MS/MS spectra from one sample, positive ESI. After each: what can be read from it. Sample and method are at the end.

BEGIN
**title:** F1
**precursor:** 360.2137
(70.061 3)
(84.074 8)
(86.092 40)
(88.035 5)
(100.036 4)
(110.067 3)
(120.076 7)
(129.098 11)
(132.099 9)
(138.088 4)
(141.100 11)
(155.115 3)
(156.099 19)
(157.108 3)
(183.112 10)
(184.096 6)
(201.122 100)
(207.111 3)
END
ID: C16H30N3O6+; most likely C16H29N3O6 as [M+H]+. No structure assigned. This scan alone may not settle the call. (p = 0.71). Eluted at 3.7 min.
Chance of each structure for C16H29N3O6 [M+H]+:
Asp-Ile-Leu, CCC(C)C(NC(=O)C(N)CC(=O)O)C(=O)NC(CC(C)C)C(=O)O: 0.11
Asp-Ile-Ile, CCC(C)C(NC(=O)C(NC(=O)C(N)CC(=O)O)C(C)CC)C(=O)O: 0.08
Asp-Leu-Leu, CC(C)CC(NC(=O)C(CC(C)C)NC(=O)C(N)CC(=O)O)C(=O)O: 0.07
Leu-Asp-Leu, CC(C)CC(N)C(=O)NC(CC(=O)O)C(=O)NC(CC(C)C)C(=O)O: 0.05
Asp-Leu-Ile, CCC(C)C(NC(=O)C(CC(C)C)NC(=O)C(N)CC(=O)O)C(=O)O: 0.03
none of these: 0.66
Peaks:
m/z 120.076 C3H10N3O2+
m/z 183.112 C9H15N2O2+ (C7H15NO4 lost)
m/z 184.096 C9H14NO3+ (C7H16N2O3 lost)
m/z 201.122 C9H17N2O3+ (C7H13NO3 lost)

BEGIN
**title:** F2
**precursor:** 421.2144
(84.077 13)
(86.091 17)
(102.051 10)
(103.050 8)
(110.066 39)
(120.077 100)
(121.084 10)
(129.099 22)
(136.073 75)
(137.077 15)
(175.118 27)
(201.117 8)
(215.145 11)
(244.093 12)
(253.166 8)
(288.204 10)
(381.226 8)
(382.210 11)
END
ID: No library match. No formula scored well. Small ions: 103.050 C3H7N2O2+. Eluted at 3.4 min.

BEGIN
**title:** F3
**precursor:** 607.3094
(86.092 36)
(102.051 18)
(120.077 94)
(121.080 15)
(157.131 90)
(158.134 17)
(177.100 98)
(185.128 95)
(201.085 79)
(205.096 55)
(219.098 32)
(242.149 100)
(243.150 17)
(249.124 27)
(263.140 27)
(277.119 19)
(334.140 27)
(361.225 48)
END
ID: C28H43N6O9+; most likely C28H42N6O9 as [M+H]+. No structure assigned. (p = 0.81). Eluted at 3.9 min.
Chance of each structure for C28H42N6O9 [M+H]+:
CC(C)CC(NC(=O)C(C)N)C(=O)NCC(=O)NC(Cc1ccccc1)C(=O)NC(CCC(=O)O)C(=O)NC(C)C(=O)O (in silico): 0.11
none of these: 0.89
Peaks:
m/z 120.077 C3H10N3O2+
m/z 177.100 C8H11N5+•
m/z 185.128 C9H17N2O2+
m/z 205.096 C11H13N2O2+
m/z 242.149 C11H20N3O3+
m/z 249.124 C13H17N2O3+
m/z 263.140 C17H17N3+•

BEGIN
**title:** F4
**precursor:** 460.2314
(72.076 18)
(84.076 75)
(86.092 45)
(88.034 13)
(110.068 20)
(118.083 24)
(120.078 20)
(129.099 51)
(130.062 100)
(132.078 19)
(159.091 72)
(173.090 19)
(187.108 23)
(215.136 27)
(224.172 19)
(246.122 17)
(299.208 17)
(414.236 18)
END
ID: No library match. No formula scored well. Small ions: 159.091 C10H11N2+. Eluted at 3.9 min.

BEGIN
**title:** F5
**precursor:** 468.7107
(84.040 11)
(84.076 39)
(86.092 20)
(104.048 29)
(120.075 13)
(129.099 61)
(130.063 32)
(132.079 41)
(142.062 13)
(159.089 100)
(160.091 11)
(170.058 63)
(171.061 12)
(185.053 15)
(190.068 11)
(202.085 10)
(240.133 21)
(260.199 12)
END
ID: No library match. No formula scored well. Eluted at 3.8 min.

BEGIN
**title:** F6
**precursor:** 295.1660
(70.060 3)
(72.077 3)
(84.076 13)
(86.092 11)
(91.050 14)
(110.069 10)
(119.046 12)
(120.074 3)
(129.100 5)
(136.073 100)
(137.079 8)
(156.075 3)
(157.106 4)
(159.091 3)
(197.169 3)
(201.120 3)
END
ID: C15H23N2O4+; most likely C15H22N2O4 as [M+H]+. No structure assigned. Likely class: Carboxylic acids and derivatives. This scan alone may not settle the call. (p = 0.79). Eluted at 3.0 min.
Peaks:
m/z 91.050 C2H7N2O2+

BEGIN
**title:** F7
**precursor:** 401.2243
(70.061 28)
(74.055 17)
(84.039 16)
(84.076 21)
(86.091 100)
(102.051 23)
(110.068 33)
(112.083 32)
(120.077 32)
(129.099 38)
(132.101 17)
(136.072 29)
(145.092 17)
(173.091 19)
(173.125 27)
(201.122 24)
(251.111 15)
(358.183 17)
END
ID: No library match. No formula scored well. Eluted at 3.5 min.

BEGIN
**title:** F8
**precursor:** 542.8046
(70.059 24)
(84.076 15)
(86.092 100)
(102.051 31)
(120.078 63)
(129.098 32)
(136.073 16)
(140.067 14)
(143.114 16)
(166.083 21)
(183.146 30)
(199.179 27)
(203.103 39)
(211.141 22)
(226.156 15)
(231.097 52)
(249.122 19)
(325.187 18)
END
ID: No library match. No formula scored well. Eluted at 3.8 min.

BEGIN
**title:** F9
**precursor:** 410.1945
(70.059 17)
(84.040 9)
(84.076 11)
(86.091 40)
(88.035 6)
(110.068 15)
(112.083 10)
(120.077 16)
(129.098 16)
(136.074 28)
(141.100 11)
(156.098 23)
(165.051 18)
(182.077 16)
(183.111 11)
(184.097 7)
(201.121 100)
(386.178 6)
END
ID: The ion is C19H28N3O7+. This scan alone may not settle the call. Some main peaks are unassigned, so the spectrum may be mixed. Eluted at 3.2 min.

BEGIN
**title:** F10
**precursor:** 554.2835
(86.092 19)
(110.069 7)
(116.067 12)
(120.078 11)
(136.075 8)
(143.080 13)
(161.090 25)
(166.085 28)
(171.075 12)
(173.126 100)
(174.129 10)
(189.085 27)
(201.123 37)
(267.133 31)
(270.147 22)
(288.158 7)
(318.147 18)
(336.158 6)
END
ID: C25H40N5O9+; most likely C25H39N5O9 as [M+H]+. No structure assigned. (p = 0.88). Eluted at 3.7 min.
Chance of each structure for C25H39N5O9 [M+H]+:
CC(C)CC(NC(=O)C(N)CO)C(=O)NC(CO)C(=O)NC(C(=O)NC(Cc1ccccc1)C(=O)O)C(C)O (in silico): 0.07
CCC(C)C(NC(=O)C(N)CO)C(=O)NC(CO)C(=O)NC(C(=O)NC(Cc1ccccc1)C(=O)O)C(C)O (in silico): 0.04
none of these: 0.89
Peaks:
m/z 136.075 C8H10NO+
m/z 171.075 C7H11N2O3+
m/z 201.123 C9H17N2O3+
m/z 267.133 C13H19N2O4+
m/z 318.147 C18H22O5+•

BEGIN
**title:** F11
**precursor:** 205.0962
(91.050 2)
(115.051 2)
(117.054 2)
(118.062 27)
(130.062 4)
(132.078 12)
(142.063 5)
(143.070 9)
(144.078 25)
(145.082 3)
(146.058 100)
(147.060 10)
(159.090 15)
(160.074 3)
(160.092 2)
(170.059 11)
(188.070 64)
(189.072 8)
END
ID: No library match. No formula scored well. Neutral losses: NH3 to 188.070, H2O + NH3 to 170.059, CH2O2 to 159.090. Eluted at 1.5 min.

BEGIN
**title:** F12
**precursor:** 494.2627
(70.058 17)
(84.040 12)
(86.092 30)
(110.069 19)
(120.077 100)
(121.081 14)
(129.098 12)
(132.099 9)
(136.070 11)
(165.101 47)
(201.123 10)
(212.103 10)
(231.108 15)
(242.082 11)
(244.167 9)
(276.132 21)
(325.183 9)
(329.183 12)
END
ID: Ion formula probably C23H36N5O7+. (p = 0.79). Eluted at 3.3 min.
Peaks:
m/z 120.077 C3H10N3O2+
m/z 165.101 C7H11N5+•
m/z 201.123 C9H17N2O3+
m/z 212.103 C9H14N3O3+
m/z 231.108 C8H15N4O4+
m/z 242.082 C17H10N2+•
m/z 276.132 C14H18N3O3+

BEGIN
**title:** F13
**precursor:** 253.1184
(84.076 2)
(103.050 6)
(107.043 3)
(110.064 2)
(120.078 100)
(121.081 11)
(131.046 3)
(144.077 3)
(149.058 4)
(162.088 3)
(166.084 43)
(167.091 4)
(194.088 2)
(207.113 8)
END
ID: Tentatively Ser-phe, NC(CO)C(=O)NC(Cc1ccccc1)C(=O)O or a related isomer (C12H16N2O4, [M+H]+). Likely class: Carboxylic acids and derivatives. (p = 0.68). Eluted at 1.4 min.
Chance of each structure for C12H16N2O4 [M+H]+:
Ser-phe, NC(CO)C(=O)NC(Cc1ccccc1)C(=O)O: 0.68
none of these: 0.32
Peaks:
m/z 103.050 C3H7N2O2+ (C9H10O2 lost)
m/z 207.113 C11H15N2O2+ (CH2O2 lost)

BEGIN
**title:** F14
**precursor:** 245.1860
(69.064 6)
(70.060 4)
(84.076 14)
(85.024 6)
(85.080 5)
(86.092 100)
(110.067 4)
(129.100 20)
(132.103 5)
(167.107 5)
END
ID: The ion is C12H25N2O3+. This scan alone may not settle the call. Some main peaks are unassigned, so the spectrum may be mixed. Eluted at 2.9 min.

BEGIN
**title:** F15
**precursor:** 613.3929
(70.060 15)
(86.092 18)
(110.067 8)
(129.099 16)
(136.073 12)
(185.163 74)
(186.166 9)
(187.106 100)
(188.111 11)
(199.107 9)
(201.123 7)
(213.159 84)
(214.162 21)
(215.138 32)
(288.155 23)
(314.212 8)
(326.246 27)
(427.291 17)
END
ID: C29H53N6O8+; most likely C29H52N6O8 as [M+H]+. No structure assigned. Likely class: Polypeptides. (p = 0.87). Eluted at 3.9 min.
Peaks:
m/z 199.107 C9H15N2O3+
m/z 201.123 C9H17N2O3+
m/z 213.159 C11H21N2O2+
m/z 215.138 C10H19N2O3+
m/z 288.155 C12H22N3O5+
m/z 314.212 C20H28NO2+
m/z 427.291 C21H39N4O5+ (C8H14N2O3 lost)

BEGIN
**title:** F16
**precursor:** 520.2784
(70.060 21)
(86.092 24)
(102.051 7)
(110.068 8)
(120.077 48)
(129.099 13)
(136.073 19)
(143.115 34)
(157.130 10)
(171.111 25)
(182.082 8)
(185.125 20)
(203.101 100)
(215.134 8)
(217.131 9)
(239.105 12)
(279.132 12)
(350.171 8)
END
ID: Ion formula probably C25H38N5O7+. (p = 0.71). Eluted at 3.6 min.
Peaks:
m/z 120.077 C3H10N3O2+
m/z 203.101 C8H15N2O4+
m/z 239.105 C14H13N3O+•
m/z 279.132 C14H19N2O4+
m/z 350.171 C17H24N3O5+ (C8H14N2O2 lost)

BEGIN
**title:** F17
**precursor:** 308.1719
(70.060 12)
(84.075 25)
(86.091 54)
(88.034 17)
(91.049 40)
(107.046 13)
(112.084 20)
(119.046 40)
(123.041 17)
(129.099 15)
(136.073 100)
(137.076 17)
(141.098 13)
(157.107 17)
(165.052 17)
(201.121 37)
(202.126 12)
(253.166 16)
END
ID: Ion formula probably C14H22N5O3+. This spectrum alone may not be enough to confirm it. Eluted at 3.4 min.

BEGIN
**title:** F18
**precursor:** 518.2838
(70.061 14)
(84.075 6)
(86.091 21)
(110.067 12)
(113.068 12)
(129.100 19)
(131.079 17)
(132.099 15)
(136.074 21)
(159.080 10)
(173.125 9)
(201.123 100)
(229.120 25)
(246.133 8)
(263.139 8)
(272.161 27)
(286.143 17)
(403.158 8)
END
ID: C22H40N5O9+; most likely C22H39N5O9 as [M+H]+. No structure assigned. (p = 0.85). Eluted at 3.7 min.
Peaks:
m/z 136.074 C6H8N4+•
m/z 159.080 C11H11O+
m/z 201.123 C9H17N2O3+
m/z 229.120 C13H15N3O+•
m/z 263.139 C14H19N2O3+
m/z 272.161 C12H22N3O4+

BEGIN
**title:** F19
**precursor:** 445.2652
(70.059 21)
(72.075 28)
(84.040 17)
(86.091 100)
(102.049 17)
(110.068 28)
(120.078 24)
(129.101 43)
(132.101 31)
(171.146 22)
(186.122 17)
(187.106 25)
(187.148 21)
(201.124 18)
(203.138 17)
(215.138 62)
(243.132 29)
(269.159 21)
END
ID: Ion formula probably C20H37N4O7+. This scan alone may not settle the call. Eluted at 3.6 min.

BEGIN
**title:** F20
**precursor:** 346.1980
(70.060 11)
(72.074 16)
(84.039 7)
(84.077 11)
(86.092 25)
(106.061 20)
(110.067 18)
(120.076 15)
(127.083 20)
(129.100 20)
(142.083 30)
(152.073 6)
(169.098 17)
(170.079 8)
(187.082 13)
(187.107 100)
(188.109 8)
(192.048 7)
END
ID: The ion is C15H28N3O6+. This scan alone may not settle the call. Eluted at 3.2 min.

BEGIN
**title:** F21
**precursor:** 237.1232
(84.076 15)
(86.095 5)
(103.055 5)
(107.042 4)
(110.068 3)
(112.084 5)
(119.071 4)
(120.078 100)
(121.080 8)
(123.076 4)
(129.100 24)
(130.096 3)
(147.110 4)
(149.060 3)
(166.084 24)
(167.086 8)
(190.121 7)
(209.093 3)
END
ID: Tentatively Ala-phe, CC(N)C(=O)NC(Cc1ccccc1)C(=O)O or a related isomer (C12H16N2O3, [M+H]+). Likely class: Carboxylic acids and derivatives. (p = 0.53). Eluted at 1.5 min.
Chance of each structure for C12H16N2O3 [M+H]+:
Ala-phe, CC(N)C(=O)NC(Cc1ccccc1)C(=O)O: 0.26
beta-Ala-Phe, NCCC(=O)NC(Cc1ccccc1)C(=O)O: 0.04
none of these: 0.70
Peaks:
m/z 103.055 C8H7+ (C4H10N2O3 lost)

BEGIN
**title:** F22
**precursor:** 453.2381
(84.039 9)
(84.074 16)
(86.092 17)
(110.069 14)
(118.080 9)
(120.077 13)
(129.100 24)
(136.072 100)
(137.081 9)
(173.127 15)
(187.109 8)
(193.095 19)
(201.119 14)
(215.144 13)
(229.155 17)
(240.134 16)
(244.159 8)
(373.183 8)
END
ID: Tentatively CC(C)CC(NC(=O)C(N)CO)C(=O)NC(Cc1ccc(O)cc1)C(=O)NC(C)C(=O)O or a related isomer (C21H32N4O7, [M+H]+). This scan alone may not settle the call. (p = 0.50). Eluted at 3.1 min.
Chance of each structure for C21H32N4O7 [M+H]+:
CC(C)CC(NC(=O)C(N)CO)C(=O)NC(Cc1ccc(O)cc1)C(=O)NC(C)C(=O)O: 0.12
CCC(C)C(NC(=O)C(N)CO)C(=O)NC(Cc1ccc(O)cc1)C(=O)NC(C)C(=O)O (in silico): 0.03
none of these: 0.85
Peaks:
m/z 120.077 C3H10N3O2+
m/z 229.155 C11H21N2O3+
m/z 240.134 C11H18N3O3+

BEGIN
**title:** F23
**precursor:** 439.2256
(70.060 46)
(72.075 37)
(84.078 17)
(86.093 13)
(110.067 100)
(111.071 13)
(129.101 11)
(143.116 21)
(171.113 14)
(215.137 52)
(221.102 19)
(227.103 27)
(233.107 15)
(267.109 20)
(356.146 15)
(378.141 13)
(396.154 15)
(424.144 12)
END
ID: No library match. No formula scored well. Eluted at 2.9 min.

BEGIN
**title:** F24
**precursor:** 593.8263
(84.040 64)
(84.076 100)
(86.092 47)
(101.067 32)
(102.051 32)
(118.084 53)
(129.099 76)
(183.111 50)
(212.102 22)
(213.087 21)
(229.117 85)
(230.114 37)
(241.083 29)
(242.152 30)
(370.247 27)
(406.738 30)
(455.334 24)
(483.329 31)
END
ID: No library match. No formula scored well. Eluted at 3.5 min.

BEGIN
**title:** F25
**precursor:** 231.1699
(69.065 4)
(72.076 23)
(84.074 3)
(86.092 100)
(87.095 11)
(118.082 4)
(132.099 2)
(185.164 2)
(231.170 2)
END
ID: Ion formula probably C11H23N2O3+. This scan alone may not settle the call. Some main peaks are unassigned, so the spectrum may be mixed. Eluted at 1.5 min.

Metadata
Species: Homo sapiens
MS platform: maXis
Method: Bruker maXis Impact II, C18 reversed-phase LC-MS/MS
Material: sputum
Extract: ethyl acetate and methanol
Clinical group: cystic fibrosis
Dataset: Longitudinal CF Sputum Samples
Keywords: Cystic Fibrosis
MassIVE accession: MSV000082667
